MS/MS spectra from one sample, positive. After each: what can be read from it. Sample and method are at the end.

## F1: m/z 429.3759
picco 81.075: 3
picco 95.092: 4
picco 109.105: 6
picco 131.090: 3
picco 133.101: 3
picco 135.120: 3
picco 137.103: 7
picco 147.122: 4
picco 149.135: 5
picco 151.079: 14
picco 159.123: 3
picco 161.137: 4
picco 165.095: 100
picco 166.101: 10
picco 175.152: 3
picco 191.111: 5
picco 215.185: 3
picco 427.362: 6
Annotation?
Ion formula C29H49O2+; adduct and structure open. This scan alone may not settle the call. Some main peaks are unassigned, so the spectrum may be mixed. RT = 449 s

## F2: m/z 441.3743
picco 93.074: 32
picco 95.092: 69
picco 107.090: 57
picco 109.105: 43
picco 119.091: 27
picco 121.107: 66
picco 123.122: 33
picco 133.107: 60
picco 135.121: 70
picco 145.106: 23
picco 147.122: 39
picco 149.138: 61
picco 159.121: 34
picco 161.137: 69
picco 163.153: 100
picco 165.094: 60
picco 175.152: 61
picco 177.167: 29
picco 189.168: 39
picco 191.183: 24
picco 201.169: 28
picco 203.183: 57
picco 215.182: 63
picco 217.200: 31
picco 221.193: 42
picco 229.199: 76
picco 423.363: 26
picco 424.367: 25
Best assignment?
Ion formula C30H49O2+; adduct and structure open. This scan alone may not settle the call. Some main peaks are unassigned, so the spectrum may be mixed. RT = 454 s

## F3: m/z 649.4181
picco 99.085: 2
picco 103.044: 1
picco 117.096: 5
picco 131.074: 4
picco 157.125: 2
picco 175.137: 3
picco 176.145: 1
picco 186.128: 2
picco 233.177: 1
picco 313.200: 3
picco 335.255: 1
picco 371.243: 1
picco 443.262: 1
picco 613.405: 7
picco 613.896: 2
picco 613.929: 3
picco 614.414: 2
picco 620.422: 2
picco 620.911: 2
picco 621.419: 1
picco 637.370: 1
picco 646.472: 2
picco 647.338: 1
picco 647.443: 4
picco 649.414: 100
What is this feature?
Precursor loses CO to 621.419. Low-mass fragments fit 157.125 C9H17O2+. RT = 462 s

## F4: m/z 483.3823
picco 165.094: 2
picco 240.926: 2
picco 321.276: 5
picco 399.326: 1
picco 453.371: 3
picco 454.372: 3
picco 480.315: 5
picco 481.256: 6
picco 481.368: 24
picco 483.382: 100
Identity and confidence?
Best ion formula, uncertain: C30H52NaO3+. This scan alone may not settle the call. RT = 489 s

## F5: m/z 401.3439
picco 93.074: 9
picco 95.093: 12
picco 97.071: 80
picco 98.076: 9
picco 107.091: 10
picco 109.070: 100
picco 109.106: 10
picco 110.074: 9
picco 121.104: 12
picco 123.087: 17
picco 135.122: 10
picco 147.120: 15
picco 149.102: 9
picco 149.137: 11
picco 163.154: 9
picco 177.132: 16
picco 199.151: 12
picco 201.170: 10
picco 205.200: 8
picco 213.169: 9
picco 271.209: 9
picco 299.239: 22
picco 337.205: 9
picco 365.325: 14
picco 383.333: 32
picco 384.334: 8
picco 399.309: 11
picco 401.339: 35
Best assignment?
Likely formula C27H44O2 ([M+H]+, ion C27H45O2+). Some main peaks are unassigned, so the spectrum may be mixed. RT = 489 s

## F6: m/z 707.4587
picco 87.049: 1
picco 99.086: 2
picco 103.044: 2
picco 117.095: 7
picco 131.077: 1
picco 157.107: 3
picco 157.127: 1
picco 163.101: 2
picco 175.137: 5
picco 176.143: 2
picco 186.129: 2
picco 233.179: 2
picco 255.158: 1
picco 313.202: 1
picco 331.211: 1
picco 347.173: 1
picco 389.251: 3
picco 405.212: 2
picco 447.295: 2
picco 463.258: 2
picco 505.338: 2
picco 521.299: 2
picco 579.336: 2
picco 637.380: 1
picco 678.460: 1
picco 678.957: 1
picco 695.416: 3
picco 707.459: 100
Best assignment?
Best ion formula, uncertain: C34H68NaO13+. This scan alone may not settle the call. RT = 489 s

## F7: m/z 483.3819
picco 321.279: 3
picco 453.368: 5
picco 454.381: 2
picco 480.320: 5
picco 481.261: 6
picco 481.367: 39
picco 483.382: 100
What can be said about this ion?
Best ion formula, uncertain: C30H52NaO3+. This scan alone may not settle the call. RT = 490 s

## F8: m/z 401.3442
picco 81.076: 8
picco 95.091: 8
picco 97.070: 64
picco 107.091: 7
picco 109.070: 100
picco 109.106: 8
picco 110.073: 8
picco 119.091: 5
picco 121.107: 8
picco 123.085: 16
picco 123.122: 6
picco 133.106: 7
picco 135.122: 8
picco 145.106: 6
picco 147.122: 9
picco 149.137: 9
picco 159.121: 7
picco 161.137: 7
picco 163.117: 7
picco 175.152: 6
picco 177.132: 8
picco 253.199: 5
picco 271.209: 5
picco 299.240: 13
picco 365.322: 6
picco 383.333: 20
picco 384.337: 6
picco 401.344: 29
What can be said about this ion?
Likely formula C27H44O2 ([M+H]+, ion C27H45O2+). Some main peaks are unassigned, so the spectrum may be mixed. RT = 492 s

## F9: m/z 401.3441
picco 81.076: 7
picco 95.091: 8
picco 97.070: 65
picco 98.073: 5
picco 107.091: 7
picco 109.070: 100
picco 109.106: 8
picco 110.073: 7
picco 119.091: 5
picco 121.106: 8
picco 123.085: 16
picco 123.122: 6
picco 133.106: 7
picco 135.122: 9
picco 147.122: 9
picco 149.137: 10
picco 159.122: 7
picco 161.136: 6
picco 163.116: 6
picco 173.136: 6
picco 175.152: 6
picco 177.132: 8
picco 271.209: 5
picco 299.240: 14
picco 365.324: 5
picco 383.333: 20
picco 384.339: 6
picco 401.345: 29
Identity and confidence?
Likely formula C27H44O2 ([M+H]+, ion C27H45O2+). Some main peaks are unassigned, so the spectrum may be mixed. RT = 493 s

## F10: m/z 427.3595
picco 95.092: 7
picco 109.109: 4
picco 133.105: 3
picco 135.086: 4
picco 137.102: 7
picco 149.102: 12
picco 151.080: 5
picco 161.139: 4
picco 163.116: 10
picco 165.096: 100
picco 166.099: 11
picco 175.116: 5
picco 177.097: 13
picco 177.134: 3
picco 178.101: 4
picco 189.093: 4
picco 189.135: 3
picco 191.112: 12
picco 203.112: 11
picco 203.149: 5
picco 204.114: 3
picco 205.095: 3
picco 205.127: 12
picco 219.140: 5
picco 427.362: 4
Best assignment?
Ion formula C29H47O2+; adduct and structure open. This scan alone may not settle the call. Some main peaks are unassigned, so the spectrum may be mixed. RT = 498 s

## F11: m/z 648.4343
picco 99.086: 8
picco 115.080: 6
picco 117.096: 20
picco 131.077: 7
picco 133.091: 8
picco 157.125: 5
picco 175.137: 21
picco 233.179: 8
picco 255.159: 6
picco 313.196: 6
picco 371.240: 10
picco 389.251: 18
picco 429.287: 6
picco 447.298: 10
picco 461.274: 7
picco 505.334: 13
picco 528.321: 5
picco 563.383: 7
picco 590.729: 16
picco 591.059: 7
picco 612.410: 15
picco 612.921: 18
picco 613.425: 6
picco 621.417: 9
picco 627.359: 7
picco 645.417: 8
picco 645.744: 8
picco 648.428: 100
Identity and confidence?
Precursor loses 2 H2O to 612.410. Low-mass fragments fit 157.125 C9H17O2+. RT = 514 s

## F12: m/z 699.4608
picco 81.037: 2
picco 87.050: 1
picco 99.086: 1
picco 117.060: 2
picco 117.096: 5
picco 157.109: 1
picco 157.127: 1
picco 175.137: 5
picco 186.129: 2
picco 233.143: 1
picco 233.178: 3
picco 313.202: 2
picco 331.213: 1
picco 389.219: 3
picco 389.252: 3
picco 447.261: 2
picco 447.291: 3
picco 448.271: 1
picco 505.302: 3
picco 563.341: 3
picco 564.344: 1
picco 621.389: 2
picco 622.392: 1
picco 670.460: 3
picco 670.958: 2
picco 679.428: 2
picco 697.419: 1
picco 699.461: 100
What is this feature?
No annotation. RT = 518 s

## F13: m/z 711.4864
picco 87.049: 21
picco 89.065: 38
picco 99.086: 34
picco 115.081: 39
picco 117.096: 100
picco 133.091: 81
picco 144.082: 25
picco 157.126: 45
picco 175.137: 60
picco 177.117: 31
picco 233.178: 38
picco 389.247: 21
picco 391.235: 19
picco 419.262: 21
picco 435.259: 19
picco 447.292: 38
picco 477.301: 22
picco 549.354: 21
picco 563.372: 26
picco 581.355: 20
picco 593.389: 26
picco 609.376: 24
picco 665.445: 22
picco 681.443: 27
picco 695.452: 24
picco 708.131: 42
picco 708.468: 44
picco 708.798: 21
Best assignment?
Precursor loses C2H6O to 665.445. Low-mass fragments fit 144.082 C10H10N+. RT = 553 s

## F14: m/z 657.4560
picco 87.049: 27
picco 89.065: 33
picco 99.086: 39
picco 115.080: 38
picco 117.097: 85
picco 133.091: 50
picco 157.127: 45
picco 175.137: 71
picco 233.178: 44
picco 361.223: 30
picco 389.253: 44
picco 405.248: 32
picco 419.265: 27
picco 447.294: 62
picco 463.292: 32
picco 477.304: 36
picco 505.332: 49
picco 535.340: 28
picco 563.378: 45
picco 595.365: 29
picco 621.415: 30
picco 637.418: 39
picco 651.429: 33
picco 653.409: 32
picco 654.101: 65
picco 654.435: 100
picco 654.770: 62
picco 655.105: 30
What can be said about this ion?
Best ion formula, uncertain: C34H66NaO10+. This spectrum alone may not be enough to confirm it. Some main peaks are unassigned, so the spectrum may be mixed. RT = 572 s

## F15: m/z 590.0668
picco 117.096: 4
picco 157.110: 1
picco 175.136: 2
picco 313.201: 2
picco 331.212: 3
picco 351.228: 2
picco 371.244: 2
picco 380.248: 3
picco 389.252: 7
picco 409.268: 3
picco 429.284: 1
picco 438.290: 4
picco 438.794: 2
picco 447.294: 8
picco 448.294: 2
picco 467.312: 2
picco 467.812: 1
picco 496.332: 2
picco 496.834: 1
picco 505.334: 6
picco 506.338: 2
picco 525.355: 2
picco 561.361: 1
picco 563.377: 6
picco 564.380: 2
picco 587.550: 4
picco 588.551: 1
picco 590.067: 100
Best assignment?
Likely inorganic or metal-containing ion. This scan alone may not settle the call. RT = 605 s

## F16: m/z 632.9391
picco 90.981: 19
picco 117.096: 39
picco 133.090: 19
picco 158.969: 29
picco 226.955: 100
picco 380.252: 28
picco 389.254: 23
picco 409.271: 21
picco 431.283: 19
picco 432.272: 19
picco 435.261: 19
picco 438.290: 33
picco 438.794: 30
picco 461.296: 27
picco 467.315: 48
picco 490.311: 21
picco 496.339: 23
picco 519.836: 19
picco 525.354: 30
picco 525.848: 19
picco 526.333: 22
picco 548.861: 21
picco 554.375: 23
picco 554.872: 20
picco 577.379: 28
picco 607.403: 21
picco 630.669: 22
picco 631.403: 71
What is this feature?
Likely inorganic or metal-containing ion. This scan alone may not settle the call. RT = 716 s

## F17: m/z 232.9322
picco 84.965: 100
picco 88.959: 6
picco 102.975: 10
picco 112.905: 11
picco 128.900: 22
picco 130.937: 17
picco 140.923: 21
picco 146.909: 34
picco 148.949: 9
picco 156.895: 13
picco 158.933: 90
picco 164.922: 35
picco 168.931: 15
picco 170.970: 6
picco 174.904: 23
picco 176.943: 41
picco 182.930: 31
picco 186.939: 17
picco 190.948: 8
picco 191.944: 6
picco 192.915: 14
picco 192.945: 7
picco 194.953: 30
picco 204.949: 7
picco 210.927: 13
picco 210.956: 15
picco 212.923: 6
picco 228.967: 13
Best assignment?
Likely inorganic or metal-containing ion. RT = 749 s

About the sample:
Source: Mus musculus
Instrument: impact
This injection: health: healthy; latitude and longitude as deposited: 32.84 N, 117.26 W; extract: 50% methanol; material: feces; time: day 21 post-infection; method: LC-MS C18 positive ESI, maXis Impact; infection phase: post; treatment: uninfected control
Accession: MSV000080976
